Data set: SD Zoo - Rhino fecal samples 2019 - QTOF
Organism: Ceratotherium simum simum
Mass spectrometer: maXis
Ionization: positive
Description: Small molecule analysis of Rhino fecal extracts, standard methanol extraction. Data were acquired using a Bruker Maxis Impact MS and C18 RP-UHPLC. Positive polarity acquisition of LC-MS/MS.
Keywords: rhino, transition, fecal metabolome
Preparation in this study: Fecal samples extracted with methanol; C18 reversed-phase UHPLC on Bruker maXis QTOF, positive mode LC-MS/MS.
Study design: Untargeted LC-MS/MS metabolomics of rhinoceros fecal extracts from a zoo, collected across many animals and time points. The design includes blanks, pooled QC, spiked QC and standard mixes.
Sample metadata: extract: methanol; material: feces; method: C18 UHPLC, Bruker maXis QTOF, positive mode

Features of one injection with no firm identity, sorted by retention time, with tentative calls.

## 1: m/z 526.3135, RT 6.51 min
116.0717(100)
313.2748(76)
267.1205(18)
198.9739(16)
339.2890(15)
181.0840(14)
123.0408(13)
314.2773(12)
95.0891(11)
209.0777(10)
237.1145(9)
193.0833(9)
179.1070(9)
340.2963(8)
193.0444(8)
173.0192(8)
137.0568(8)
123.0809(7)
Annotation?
Tentatively the lipid LPS 18:0 (C24H48NO9P, [M+H]+). A better scan would help confirm this.
Annotated peaks: m/z 339.2890 C21H39O3+ loss of C3H10NO6P; m/z 313.2748 C19H37O3+; m/z 179.1070 C11H15O2+; m/z 123.0809 C8H11O+; m/z 116.0717 C5H10NO2+

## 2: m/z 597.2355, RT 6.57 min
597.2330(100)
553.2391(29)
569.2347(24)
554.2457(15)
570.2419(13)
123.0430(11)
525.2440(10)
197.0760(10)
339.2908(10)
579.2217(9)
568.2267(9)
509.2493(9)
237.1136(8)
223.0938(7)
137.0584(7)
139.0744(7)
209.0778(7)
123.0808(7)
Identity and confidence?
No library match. No confident formula. Fragments with one fitting formula: 123.0808 C8H11O+.

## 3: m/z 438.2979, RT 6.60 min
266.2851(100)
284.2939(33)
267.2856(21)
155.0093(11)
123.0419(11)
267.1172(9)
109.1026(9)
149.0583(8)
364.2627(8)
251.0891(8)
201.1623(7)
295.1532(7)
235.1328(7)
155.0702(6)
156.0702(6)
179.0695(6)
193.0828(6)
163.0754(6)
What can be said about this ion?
Likely the lipid LPE O-16:1 (C21H44NO6P, [M+H]+). A better scan would help confirm this.
Annotated peaks: m/z 364.2627 C18H39NO4P+ loss of C3H6O2; m/z 266.2851 C18H36N+ loss of C3H9O6P; m/z 235.1328 C14H19O3+; m/z 163.0754 C10H11O2+; m/z 155.0702 C8H11O3+

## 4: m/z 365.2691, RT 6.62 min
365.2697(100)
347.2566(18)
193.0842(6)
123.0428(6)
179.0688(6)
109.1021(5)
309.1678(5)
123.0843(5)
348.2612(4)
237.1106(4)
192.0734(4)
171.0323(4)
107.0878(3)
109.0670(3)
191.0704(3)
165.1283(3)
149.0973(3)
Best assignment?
The ion is C22H37O4+. A better scan would help confirm this.

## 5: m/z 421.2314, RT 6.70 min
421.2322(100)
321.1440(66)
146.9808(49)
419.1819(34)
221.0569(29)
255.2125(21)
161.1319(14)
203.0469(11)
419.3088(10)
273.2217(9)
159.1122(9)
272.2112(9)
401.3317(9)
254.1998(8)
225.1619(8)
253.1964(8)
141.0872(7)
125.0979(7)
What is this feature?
Tentatively Tri(butoxyethyl)phosphate, CCCCOCCOP(=O)(OCCOCCCC)OCCOCCCC (C18H39O7P, [M+Na]+).

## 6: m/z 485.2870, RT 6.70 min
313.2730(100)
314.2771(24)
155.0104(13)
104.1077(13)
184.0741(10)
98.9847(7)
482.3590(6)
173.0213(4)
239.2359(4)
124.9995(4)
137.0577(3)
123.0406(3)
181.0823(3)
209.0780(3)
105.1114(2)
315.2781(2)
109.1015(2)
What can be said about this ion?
Tentatively the lipid LPG 16:0 (C22H45O9P, [M+H]+). A better scan would help confirm this.
Annotated peaks: m/z 313.2730 C19H37O3+ loss of C3H9O6P; m/z 184.0741 C9H12O4+•; m/z 173.0213 C3H10O6P+; m/z 155.0104 C3H8O5P+; m/z 124.9995 C2H6O4P+; m/z 98.9847 H4O4P+

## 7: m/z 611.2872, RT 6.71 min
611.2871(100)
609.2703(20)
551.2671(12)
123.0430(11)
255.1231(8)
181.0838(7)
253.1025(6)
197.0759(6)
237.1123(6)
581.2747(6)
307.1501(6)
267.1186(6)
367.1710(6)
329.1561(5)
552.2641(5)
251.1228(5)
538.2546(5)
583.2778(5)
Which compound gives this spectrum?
Best ion formula, uncertain: C35H39N4O6+. Class: Tetrapyrroles and derivatives. A better scan would help confirm this.
Annotated peaks: m/z 611.2871 C35H39N4O6+ precursor; m/z 581.2747 C34H37N4O5+ loss of CH2O; m/z 552.2641 C34H36N2O5+•; m/z 551.2671 C33H35N4O4+ loss of C2H4O2; m/z 367.1710 C26H23O2+; m/z 253.1025 C20H13+

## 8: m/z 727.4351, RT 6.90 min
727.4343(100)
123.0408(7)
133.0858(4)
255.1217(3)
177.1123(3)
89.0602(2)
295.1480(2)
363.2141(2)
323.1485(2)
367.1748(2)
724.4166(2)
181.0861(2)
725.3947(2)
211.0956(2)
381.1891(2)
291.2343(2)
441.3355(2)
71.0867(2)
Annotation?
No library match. No confident formula. Fragments with one fitting formula: 133.0858 C6H13O3+, 89.0602 C4H9O2+.

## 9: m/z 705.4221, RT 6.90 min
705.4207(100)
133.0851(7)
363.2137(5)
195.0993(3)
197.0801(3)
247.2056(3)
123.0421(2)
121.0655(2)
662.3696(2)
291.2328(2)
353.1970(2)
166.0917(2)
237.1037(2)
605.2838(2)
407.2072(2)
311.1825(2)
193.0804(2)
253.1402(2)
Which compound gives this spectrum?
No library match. No confident formula. Fragments with one fitting formula: 121.0655 C8H9O+.

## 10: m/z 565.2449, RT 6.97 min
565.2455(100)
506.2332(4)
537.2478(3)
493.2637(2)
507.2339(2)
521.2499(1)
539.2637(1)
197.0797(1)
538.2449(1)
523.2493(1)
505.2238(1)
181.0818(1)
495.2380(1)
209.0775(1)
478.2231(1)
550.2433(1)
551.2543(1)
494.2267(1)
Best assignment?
Best ion formula, uncertain: C33H33N4O5+.

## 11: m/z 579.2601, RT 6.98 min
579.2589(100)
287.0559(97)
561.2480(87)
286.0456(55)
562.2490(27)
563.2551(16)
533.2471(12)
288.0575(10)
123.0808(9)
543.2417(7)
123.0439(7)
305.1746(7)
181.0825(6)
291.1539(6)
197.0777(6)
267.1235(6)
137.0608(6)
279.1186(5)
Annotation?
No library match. Formula candidates: C32H34F3N4O3+ (score 0.10, explains 81%). Fragments with one fitting formula: 123.0808 C8H11O+.

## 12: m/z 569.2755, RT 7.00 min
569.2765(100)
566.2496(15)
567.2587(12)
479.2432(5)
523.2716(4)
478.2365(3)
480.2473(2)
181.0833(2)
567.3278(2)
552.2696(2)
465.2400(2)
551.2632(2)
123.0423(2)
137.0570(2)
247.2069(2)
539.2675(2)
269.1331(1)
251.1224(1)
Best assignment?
Best ion formula, uncertain: C32H41O9+.

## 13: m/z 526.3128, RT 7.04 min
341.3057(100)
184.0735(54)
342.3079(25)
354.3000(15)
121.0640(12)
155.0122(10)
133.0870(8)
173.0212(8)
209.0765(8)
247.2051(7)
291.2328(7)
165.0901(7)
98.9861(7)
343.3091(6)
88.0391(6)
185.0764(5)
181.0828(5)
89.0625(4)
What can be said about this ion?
Likely the lipid LPS 18:0 (C24H48NO9P, [M+H]+).
Annotated peaks: m/z 354.3000 C21H40NO3+ loss of C3H9O6P; m/z 341.3057 C21H41O3+ loss of C3H8NO6P; m/z 247.2051 C17H27O+; m/z 184.0735 C5H15NO4P+; m/z 173.0212 C3H10O6P+; m/z 133.0870 C6H13O3+; m/z 121.0640 C8H9O+; m/z 88.0391 C3H6NO2+

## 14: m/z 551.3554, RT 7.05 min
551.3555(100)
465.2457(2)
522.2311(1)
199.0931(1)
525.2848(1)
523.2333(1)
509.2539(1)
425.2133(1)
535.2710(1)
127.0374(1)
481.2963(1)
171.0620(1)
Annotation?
Ion C29H52NaO8+, likely [M+Na]+ of C29H52O8; structure open.

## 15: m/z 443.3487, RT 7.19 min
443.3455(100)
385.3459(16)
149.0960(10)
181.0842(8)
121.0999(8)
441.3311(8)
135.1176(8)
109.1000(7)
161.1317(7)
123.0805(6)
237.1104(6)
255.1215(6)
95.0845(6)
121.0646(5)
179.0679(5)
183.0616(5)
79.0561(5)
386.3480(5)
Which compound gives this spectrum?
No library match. No confident formula. Fragments with one fitting formula: 149.0960 C10H13O+, 135.1176 C10H15+, 123.0805 C8H11O+, 121.0646 C8H9O+.
